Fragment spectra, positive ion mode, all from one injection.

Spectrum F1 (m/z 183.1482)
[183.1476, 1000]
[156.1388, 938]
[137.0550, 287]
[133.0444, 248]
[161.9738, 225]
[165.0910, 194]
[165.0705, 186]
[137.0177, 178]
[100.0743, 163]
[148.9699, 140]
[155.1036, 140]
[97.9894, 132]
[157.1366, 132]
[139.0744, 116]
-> The ion is C10H19N2O+. This scan alone may not settle the call. Retention time: 194 s.

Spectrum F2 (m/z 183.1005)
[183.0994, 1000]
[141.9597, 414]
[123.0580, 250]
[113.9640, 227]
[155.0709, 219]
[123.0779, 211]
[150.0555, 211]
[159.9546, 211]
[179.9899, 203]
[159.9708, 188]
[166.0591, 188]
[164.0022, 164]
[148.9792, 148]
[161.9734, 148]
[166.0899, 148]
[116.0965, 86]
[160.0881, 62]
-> Ion formula probably C10H15O3+. This scan alone may not settle the call. Much of the strong signal is not assigned to this ion. Retention time: 178 s.

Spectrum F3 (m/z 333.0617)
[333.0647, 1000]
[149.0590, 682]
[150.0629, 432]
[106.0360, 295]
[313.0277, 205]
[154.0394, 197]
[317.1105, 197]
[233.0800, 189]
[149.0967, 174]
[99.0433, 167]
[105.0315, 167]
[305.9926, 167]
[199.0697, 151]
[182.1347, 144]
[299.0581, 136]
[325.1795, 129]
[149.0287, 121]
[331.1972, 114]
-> [M+Na]+ of C12H14N4O4S; best candidate, uncertain: Sulfadimethoxine, COc1cc(NS(=O)(=O)c2ccc(N)cc2)nc(OC)n1. Another ion of the same compound would help confirm this. Retention time: 207 s.
Assigned peaks: 105.0315 C5H6NaO+ | 106.0360 C3H5N3Na+ | 149.0967 C10H13O+ | 150.0629 C5H9N3NaO+ | 333.0647 C12H14N4NaO4S+ precursor

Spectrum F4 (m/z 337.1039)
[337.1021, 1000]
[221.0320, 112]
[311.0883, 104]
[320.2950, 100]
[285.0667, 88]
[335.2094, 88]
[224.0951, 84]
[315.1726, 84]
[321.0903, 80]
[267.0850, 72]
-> Ion formula probably C18H18NaO5+. Another ion of the same compound would help confirm this. Retention time: 241 s.

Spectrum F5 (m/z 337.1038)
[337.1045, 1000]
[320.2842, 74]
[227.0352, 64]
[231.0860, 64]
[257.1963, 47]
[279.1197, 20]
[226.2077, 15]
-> Ion formula probably C18H18NaO5+. Another ion of the same compound would help confirm this. Retention time: 224 s.

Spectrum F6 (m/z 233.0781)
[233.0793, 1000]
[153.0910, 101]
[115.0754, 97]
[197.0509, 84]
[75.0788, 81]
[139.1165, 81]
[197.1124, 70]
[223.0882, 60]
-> Ion formula probably C11H14NaO4+. Another ion of the same compound would help confirm this. Retention time: 182 s.

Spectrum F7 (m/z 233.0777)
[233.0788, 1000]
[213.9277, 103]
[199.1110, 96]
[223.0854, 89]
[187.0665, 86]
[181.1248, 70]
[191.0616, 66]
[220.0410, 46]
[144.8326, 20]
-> Ion formula probably C11H14NaO4+. Another ion of the same compound would help confirm this. Retention time: 185 s.

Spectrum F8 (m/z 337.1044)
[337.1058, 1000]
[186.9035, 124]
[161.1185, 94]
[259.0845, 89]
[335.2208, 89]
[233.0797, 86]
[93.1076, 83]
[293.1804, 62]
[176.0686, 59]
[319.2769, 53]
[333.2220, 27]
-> Ion formula probably C18H18NaO5+. Another ion of the same compound would help confirm this. Retention time: 228 s.

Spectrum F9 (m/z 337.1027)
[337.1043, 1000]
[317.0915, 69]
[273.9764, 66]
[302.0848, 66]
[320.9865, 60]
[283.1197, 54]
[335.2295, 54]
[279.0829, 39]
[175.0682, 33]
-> Ion formula probably C18H18NaO5+. Another ion of the same compound would help confirm this. Retention time: 242 s.

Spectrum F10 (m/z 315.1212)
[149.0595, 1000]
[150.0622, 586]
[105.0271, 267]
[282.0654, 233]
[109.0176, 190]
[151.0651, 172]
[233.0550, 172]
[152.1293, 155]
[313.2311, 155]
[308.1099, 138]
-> Ion formula probably C18H19O5+. This scan alone may not settle the call. Much of the strong signal is not assigned to this ion. Retention time: 222 s.

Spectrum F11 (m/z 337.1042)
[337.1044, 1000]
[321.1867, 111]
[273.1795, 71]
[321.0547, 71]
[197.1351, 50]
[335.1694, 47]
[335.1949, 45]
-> Ion formula probably C18H18NaO5+. Another ion of the same compound would help confirm this. Retention time: 194 s.

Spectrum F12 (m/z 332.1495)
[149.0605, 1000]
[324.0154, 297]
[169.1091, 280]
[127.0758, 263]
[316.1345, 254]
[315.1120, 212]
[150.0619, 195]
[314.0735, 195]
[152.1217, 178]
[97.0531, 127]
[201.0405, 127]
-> Ion formula probably C18H22NO5+. Retention time: 187 s.
Assigned peaks: 127.0758 C7H11O2+ | 149.0605 C9H9O2+

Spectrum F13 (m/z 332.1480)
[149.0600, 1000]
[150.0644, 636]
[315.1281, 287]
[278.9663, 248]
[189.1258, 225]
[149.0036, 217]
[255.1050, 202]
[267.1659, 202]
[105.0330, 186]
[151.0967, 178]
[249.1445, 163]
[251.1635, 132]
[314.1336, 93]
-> Ion formula probably C18H22NO5+. This scan alone may not settle the call. Much of the strong signal is not assigned to this ion. Retention time: 188 s.

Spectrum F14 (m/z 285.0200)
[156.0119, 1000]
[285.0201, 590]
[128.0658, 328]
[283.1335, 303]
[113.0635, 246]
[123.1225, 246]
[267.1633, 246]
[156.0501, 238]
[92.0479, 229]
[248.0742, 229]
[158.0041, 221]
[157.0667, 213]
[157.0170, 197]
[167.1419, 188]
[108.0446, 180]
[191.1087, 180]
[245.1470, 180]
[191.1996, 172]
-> Likely Sulfaclozine, Nc1ccc(S(=O)(=O)Nc2cncc(Cl)n2)cc1 or a close isomer (C10H9ClN4O2S, [M+H]+). Much of the strong signal is not assigned to this ion. Retention time: 167 s.

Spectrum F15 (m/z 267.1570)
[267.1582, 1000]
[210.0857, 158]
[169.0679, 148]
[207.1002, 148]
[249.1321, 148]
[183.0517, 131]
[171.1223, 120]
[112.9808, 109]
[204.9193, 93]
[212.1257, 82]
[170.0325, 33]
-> Ion formula probably C15H23O4+. This scan alone may not settle the call. Retention time: 211 s.

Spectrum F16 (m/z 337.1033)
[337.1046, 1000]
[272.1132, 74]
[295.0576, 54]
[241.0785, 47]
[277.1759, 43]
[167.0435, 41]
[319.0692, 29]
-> The ion is C18H18NaO5+. Another ion of the same compound would help confirm this. Retention time: 231 s.

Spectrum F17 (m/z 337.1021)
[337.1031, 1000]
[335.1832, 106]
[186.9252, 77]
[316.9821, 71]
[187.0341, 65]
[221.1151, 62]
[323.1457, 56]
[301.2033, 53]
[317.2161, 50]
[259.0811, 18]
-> Ion formula probably C18H18NaO5+. Another ion of the same compound would help confirm this. Retention time: 238 s.

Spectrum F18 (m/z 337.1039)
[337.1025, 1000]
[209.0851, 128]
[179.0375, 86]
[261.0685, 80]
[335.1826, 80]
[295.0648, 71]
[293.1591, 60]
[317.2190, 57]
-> Ion formula probably C18H18NaO5+. Another ion of the same compound would help confirm this. Retention time: 229 s.

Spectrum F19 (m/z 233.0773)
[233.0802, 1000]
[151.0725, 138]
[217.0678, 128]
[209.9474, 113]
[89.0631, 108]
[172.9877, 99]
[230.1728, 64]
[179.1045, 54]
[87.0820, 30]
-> Ion formula probably C11H14NaO4+. This scan alone may not settle the call. Retention time: 247 s.

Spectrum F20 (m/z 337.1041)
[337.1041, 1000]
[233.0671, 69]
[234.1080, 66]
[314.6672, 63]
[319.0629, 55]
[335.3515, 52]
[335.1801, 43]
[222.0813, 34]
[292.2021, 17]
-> Ion formula probably C18H18NaO5+. Another ion of the same compound would help confirm this. Retention time: 246 s.

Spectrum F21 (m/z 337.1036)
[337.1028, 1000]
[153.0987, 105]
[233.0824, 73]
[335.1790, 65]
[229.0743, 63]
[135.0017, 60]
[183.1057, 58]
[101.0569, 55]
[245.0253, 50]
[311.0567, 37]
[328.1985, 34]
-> Ion formula probably C18H18NaO5+. Another ion of the same compound would help confirm this. Retention time: 221 s.

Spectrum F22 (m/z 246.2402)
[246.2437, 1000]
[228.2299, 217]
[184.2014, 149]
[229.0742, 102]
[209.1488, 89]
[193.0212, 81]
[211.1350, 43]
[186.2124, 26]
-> Ion formula probably C14H32NO2+. This scan alone may not settle the call. Retention time: 240 s.

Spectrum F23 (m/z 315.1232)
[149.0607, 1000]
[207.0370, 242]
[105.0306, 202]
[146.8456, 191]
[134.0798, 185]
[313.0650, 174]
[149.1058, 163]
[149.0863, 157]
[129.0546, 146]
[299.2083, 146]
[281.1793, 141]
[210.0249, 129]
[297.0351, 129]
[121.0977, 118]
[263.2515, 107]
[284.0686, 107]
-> Likely Diethylene glycol dibenzoate, O=C(OCCOCCOC(=O)c1ccccc1)c1ccccc1 (C18H18O5, [M+H]+). Much of the strong signal is not assigned to this ion. Retention time: 224 s.

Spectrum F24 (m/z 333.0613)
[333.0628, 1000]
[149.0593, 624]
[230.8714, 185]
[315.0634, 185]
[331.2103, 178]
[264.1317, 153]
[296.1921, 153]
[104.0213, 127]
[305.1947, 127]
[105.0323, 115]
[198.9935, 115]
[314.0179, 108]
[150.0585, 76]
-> The ion is C12H14N4NaO4S+. Another ion of the same compound would help confirm this. Retention time: 205 s.

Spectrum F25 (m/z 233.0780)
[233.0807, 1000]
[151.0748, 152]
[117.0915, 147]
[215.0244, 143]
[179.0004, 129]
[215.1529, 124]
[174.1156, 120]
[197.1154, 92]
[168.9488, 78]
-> Ion formula probably C11H14NaO4+. Another ion of the same compound would help confirm this. Retention time: 212 s.

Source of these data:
MS platform: maXis
Method: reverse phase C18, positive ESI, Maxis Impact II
Run type: blank
Title: Lululemon clothes study
Repository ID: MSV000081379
